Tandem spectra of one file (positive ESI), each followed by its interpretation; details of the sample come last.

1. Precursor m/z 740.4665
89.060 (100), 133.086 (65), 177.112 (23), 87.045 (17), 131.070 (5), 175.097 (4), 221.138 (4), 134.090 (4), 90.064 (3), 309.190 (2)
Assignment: Likely HO-PEG16-OH, OCCOCCOCCOCCOCCOCCOCCOCCOCCOCCOCCOCCOCCOCCOCCOCCO (C32H66O17, [M+NH4]+). Estimated probability 0.83. Elutes at 5.1 min.
Fragment ions: 87.045: C4H7O2+; 89.060: C4H9O2+ from *CCOCCO; 131.070: C6H11O3+; 133.086: C6H13O3+ from *CCOCCOCCO; 175.097: C8H15O4+; 177.112: C8H17O4+ from *CCOCCOCCOCCO; 221.138: C10H21O5+ from *CCOCCOCCOCCOCCO
Ranked candidates for C32H66O17 [M+NH4]+: HO-PEG16-OH, OCCOCCOCCOCCOCCOCCOCCOCCOCCOCCOCCOCCOCCOCCOCCOCCO (83%); not listed (17%)

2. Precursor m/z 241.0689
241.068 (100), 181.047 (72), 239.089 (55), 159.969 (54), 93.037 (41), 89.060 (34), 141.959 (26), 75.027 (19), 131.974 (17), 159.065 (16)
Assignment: [M+Na]+ of C9H14O6; a weak lead is triacetin, CC(=O)OCC(COC(C)=O)OC(C)=O or something close to it. Elutes at 5.1 min.

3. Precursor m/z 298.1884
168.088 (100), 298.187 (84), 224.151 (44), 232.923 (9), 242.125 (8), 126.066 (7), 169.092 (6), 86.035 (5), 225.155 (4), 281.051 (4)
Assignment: C13H24N5O3+; most likely C13H23N5O3 as [M+H]+. No structure assigned. Estimated probability 0.81. Elutes at 5.1 min.
Fragment ions: 126.066: C5H8N3O+; 168.088: C6H10N5O+; 224.151: C10H18N5O+ (C3H6O2 lost); 242.125: C9H16N5O3+ (C4H8 lost); 298.187: C13H24N5O3+ (precursor)

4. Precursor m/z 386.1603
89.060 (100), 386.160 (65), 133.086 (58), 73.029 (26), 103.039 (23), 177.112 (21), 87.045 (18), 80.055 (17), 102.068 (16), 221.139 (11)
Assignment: Composition C21H24NO6+; not identified further. A better scan would help confirm this. Estimated probability 0.93. Elutes at 5.2 min.
Fragment ions: 73.029: C3H5O2+; 87.045: C4H7O2+; 103.039: C4H7O3+; 386.160: C21H24NO6+ (precursor)

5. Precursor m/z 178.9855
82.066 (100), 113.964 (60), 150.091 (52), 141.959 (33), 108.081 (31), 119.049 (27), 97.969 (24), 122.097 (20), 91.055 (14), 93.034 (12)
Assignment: Reads as inorganic or metal-containing ion. A better scan would help confirm this. Estimated probability 0.78. Elutes at 5.2 min.

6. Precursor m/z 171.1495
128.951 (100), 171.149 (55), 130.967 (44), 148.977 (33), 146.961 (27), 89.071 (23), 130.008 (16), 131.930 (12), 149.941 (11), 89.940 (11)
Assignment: Ion formula probably C9H19N2O+. This spectrum alone may not be enough to confirm it. Much of the strong signal is not assigned to this ion. Elutes at 5.2 min.

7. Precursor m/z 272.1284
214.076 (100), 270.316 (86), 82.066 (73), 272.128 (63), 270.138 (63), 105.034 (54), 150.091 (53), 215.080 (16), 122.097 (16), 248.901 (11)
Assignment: By mass alone: 122.097 C8H12N+, 82.066 C5H8N+. Elutes at 5.2 min.

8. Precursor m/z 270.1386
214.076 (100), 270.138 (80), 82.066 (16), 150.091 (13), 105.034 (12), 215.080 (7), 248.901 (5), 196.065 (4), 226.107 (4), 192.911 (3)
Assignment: Mass differences fit C4H8 to 214.076. By mass alone: 82.066 C5H8N+. Elutes at 5.2 min.

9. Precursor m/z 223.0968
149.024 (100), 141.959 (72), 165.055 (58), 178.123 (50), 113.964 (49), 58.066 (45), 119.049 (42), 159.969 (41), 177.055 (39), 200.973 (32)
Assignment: C12H15O4+; most likely C12H14O4 as [M+H]+. No structure assigned. Elutes at 5.2 min.

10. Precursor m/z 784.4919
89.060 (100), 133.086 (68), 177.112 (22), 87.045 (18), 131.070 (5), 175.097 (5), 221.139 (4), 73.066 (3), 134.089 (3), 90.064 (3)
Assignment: Likely HO-PEG17-OH, OCCOCCOCCOCCOCCOCCOCCOCCOCCOCCOCCOCCOCCOCCOCCOCCOCCO (C34H70O18, [M+NH4]+). Class: Organooxygen compounds. Estimated probability 0.87. Elutes at 5.2 min.
Fragment ions: 87.045: C4H7O2+; 89.060: C4H9O2+ from *CCOCCO; 131.070: C6H11O3+; 133.086: C6H13O3+ from *CCOCCOCCO; 175.097: C8H15O4+; 177.112: C8H17O4+ from *CCOCCOCCOCCO; 221.139: C10H21O5+ from *CCOCCOCCOCCOCCO
Ranked candidates for C34H70O18 [M+NH4]+: HO-PEG17-OH, OCCOCCOCCOCCOCCOCCOCCOCCOCCOCCOCCOCCOCCOCCOCCOCCOCCO (87%); not listed (13%)

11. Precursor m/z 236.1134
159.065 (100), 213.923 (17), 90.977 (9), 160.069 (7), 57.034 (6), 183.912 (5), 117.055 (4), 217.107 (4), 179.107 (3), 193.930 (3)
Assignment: [M+NH4]+ of C9H14O6; a weak lead is triacetin, CC(=O)OCC(COC(C)=O)OC(C)=O or something close to it. Estimated probability 0.66. Elutes at 5.2 min.
Fragment ions: 57.034: C3H5O+; 159.065: C7H11O4+ (C2H7NO2 lost)
Ranked candidates for C9H14O6 [M+NH4]+: triacetin, CC(=O)OCC(COC(C)=O)OC(C)=O (46%); not listed (54%)

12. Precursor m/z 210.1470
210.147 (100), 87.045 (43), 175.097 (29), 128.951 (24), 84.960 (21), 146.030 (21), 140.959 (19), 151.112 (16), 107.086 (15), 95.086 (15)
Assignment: By mass alone: 87.045 C4H7O2+. Elutes at 5.2 min.

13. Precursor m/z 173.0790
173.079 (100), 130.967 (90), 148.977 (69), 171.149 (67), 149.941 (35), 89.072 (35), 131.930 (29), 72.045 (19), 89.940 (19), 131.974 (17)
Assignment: Ion formula probably C6H14NaO4+. This spectrum alone may not be enough to confirm it. Much of the strong signal is not assigned to this ion. Elutes at 5.2 min.

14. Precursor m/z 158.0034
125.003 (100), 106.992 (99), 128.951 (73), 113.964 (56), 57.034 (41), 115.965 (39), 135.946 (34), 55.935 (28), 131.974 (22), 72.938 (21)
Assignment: Reads as inorganic or metal-containing ion. Estimated probability 0.80. Elutes at 5.3 min.

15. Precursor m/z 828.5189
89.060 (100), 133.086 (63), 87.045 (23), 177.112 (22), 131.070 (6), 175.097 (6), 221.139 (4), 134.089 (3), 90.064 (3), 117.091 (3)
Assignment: Likely OCCOCCOCCOCCOCCOCCOCCOCCOCCOCCOCCOCCOCCOCCOCCOCCOCCOCCO (C36H74O19, [M+NH4]+). Estimated probability 0.70. Elutes at 5.3 min.
Fragment ions: 87.045: C4H7O2+; 89.060: C4H9O2+ from *CCOCCO; 131.070: C6H11O3+; 133.086: C6H13O3+ from *CCOCCOCCO; 175.097: C8H15O4+; 177.112: C8H17O4+ from *CCOCCOCCOCCO; 221.139: C10H21O5+ from *CCOCCOCCOCCOCCO
Ranked candidates for C36H74O19 [M+NH4]+: OCCOCCOCCOCCOCCOCCOCCOCCOCCOCCOCCOCCOCCOCCOCCOCCOCCOCCO (70%); not listed (30%)

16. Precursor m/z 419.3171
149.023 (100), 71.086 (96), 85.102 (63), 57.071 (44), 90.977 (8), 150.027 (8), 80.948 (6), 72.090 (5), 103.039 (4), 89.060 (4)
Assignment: C26H43O4+; most likely C26H42O4 as [M+H]+. No structure assigned. Class: Benzene and substituted derivatives. Estimated probability 0.97. Elutes at 5.3 min.
Fragment ions: 57.071: C4H9+; 71.086: C5H11+; 85.102: C6H13+; 103.039: C4H7O3+; 149.023: C8H5O3+
Ranked candidates for C26H42O4 [M+H]+: Diisononyl phthalate, CC(C)CCCCCCOC(=O)c1ccccc1C(=O)OCCCCCCC(C)C (30%); Bis(3,5,5-trimethylhexyl) phthalate, CC(CCOC(=O)c1ccccc1C(=O)OCCC(C)CC(C)(C)C)CC(C)(C)C (5%); bis(2,4-dimethylheptyl) benzene-1,2-dicarboxylate, CCCC(C)CC(C)COC(=O)c1ccccc1C(=O)OCC(C)CC(C)CCC (3%); not listed (62%)

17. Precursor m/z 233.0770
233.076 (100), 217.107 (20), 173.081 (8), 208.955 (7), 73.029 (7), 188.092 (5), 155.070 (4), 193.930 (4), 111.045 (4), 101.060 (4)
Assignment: By mass alone: 155.070 C8H11O3+, 111.045 C6H7O2+, 101.060 C5H9O2+, 73.029 C3H5O2+. Elutes at 5.4 min.

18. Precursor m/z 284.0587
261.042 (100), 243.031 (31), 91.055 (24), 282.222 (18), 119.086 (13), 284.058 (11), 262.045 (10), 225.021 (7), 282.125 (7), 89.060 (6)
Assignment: By mass alone: 119.086 C9H11+, 91.055 C7H7+, 89.060 C4H9O2+. Elutes at 5.4 min.

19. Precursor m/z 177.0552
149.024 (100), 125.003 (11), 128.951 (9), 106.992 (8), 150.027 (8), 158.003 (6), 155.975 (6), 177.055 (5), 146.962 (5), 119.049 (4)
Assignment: Ion formula probably C10H9O3+. May be an in-source fragment. Estimated probability 0.76. Elutes at 5.4 min.
Fragment ions: 119.049: C8H7O+ (C2H2O2 lost); 149.024: C8H5O3+ (C2H4 lost); 177.055: C10H9O3+ (precursor)

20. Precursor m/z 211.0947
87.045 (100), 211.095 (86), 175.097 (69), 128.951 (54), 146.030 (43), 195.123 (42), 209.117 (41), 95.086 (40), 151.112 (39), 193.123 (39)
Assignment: Ion formula probably C9H16NaO4+. This spectrum alone may not be enough to confirm it. Estimated probability 0.72. Elutes at 5.4 min.
Fragment ions: 87.045: C4H7O2+; 95.086: C7H11+; 175.097: C8H15O4+ (CHNa lost); 211.095: C9H16NaO4+ (precursor)

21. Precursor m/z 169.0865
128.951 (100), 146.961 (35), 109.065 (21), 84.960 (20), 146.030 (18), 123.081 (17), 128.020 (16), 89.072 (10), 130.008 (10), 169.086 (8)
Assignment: C9H13O3+; most likely C9H12O3 as [M+H]+. No structure assigned. Much of the strong signal is not assigned to this ion. Elutes at 5.4 min.

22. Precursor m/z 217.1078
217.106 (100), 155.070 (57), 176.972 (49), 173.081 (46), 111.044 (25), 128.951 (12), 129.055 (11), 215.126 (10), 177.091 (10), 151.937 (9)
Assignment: By mass alone: 129.055 C6H9O3+, 111.044 C6H7O2+. Elutes at 5.5 min.

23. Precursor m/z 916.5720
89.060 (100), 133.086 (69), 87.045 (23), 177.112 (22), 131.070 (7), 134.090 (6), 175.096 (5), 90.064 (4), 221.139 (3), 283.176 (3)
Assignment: Likely OCCOCCOCCOCCOCCOCCOCCOCCOCCOCCOCCOCCOCCOCCOCCOCCOCCOCCOCCOCCO (C40H82O21, [M+NH4]+). Estimated probability 0.77. Elutes at 5.5 min.
Fragment ions: 87.045: C4H7O2+; 89.060: C4H9O2+ from *CCOCCO; 131.070: C6H11O3+; 133.086: C6H13O3+ from *CCOCCOCCO; 175.096: C8H15O4+; 177.112: C8H17O4+ from *CCOCCOCCOCCO
Ranked candidates for C40H82O21 [M+NH4]+: OCCOCCOCCOCCOCCOCCOCCOCCOCCOCCOCCOCCOCCOCCOCCOCCOCCOCCOCCOCCO (77%); not listed (23%)

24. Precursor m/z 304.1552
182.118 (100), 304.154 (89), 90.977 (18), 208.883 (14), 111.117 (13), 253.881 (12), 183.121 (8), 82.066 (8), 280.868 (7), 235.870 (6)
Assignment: Ion formula probably C17H22NO4+. This spectrum alone may not be enough to confirm it. Estimated probability 0.58. Elutes at 5.5 min.
Fragment ions: 82.066: C5H8N+; 111.117: C8H15+; 182.118: C10H16NO2+; 304.154: C17H22NO4+ (precursor)
Ranked candidates for C17H21NO4 [M+H]+: Cocaine, COC(=O)C1C(OC(=O)c2ccccc2)CC2CCC1N2C (39%); not listed (61%)

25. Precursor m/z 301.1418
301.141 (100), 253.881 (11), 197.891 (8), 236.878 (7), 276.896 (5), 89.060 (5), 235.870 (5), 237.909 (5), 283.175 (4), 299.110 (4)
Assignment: Ion formula probably C16H22NaO4+. This spectrum alone may not be enough to confirm it. Elutes at 5.5 min.

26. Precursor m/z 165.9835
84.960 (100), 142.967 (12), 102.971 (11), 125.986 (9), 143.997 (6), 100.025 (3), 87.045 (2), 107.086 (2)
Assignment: Reads as inorganic or metal-containing ion. Estimated probability 0.80. Elutes at 5.5 min.

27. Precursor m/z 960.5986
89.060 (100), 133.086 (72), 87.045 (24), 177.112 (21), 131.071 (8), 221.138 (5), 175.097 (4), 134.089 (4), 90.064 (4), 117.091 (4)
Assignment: Likely OCCOCCOCCOCCOCCOCCOCCOCCOCCOCCOCCOCCOCCOCCOCCOCCOCCOCCOCCOCCOCCO (C42H86O22, [M+NH4]+). Estimated probability 0.76. Elutes at 5.6 min.
Fragment ions: 87.045: C4H7O2+; 89.060: C4H9O2+ from *CCOCCO; 131.071: C6H11O3+; 133.086: C6H13O3+ from *CCOCCOCCO; 175.097: C8H15O4+; 177.112: C8H17O4+ from *CCOCCOCCOCCO; 221.138: C10H21O5+ from *CCOCCOCCOCCOCCO
Ranked candidates for C42H86O22 [M+NH4]+: OCCOCCOCCOCCOCCOCCOCCOCCOCCOCCOCCOCCOCCOCCOCCOCCOCCOCCOCCOCCOCCO (76%); not listed (24%)

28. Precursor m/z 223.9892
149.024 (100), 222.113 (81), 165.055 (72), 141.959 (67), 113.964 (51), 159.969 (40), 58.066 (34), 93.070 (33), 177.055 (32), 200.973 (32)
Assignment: No confident match or formula. Elutes at 5.6 min.

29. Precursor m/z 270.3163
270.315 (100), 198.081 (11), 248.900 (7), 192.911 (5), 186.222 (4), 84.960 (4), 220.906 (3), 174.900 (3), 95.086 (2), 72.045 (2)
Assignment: Ion formula probably C18H40N+. Elutes at 5.6 min.

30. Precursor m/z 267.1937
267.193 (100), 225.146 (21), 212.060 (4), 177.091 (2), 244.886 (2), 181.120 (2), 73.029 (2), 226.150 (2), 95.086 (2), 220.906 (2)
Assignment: Ion formula probably C14H28NaO3+. Estimated probability 0.87. Elutes at 5.7 min.
Fragment ions: 73.029: C3H5O2+; 95.086: C7H11+; 181.120: C9H18NaO2+ (C5H10O lost); 225.146: C11H22NaO3+ (C3H6 lost); 267.193: C14H28NaO3+ (precursor)
Ranked candidates for C14H28O3 [M+Na]+: hydroxytetradecanoate, CCCCCCCCCCCC(O)CC(=O)O (19%); 2-hydroxymyristate, CCCCCCCCCCCCC(O)C(=O)O (5%); CC(C)OC(=O)CCCCCCCCCCO (in silico) (3%); not listed (73%)

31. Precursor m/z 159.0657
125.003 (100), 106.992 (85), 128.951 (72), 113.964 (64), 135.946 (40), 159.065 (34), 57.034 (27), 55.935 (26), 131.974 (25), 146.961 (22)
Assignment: Composition C7H11O4+; not identified further. May be an in-source fragment. Much of the strong signal is not assigned to this ion. Elutes at 5.7 min.

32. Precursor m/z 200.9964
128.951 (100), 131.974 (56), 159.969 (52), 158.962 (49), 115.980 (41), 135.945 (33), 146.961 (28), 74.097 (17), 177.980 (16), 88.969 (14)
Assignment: Reads as inorganic or metal-containing ion. Estimated probability 0.80. Elutes at 5.7 min.

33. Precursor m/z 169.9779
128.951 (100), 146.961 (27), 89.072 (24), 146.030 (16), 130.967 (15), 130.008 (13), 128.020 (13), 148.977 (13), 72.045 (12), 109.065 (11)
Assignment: Reads as iron adduct ion (FeC4H6N2O2+). Estimated probability 0.97. Elutes at 5.7 min.

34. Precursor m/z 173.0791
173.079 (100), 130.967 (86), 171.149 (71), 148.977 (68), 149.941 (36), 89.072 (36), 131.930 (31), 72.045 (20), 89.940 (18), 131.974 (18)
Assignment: Ion formula probably C6H14NaO4+. This spectrum alone may not be enough to confirm it. Much of the strong signal is not assigned to this ion. Elutes at 5.7 min.

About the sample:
Instrument: Q Exactive HF-X
Run type: blank
Method: positive mode, MS2, Q Exactive HF-X
Data set: DOM Interlab-LCMS 2021 - lab 18
Tags: DOM, Interlab LCMS
